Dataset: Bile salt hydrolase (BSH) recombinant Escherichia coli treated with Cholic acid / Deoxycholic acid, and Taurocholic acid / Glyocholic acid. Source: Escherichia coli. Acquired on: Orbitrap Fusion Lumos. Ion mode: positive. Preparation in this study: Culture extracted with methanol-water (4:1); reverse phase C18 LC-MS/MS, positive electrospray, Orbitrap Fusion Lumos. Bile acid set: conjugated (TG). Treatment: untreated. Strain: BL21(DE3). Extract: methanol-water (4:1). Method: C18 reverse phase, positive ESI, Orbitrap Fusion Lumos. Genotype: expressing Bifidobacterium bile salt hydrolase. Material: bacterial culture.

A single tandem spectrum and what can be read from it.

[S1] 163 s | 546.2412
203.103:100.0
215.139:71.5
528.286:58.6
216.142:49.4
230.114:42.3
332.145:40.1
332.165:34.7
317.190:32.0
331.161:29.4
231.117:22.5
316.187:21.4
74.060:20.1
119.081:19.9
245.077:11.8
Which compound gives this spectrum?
Likely formula C22H35N5O11 ([M+H]+, ion C22H36N5O11+). Likely class: Polypeptides. A better scan would help confirm this. Confidence 0.88.
Peak formulas, by exact mass: m/z 332.145 C13H22N3O7+; m/z 331.161 C13H23N4O6+; m/z 316.187 C14H26N3O5+; m/z 245.077 C9H13N2O6+; m/z 231.117 C18H15+; m/z 230.114 C9H16N3O4+; m/z 215.139 C10H19N2O3+; m/z 203.103 C8H15N2O4+; m/z 119.081 C4H11N2O2+; m/z 74.060 C3H8NO+
Ranked candidates for C22H35N5O11 [M+H]+: CC(C)C(NC(=O)C(CCC(=O)O)NC(=O)C(N)CC(=O)O)C(=O)N1CCCC1C(=O)NC(CO)C(=O)O (in silico) (0.10); none of these (0.90)
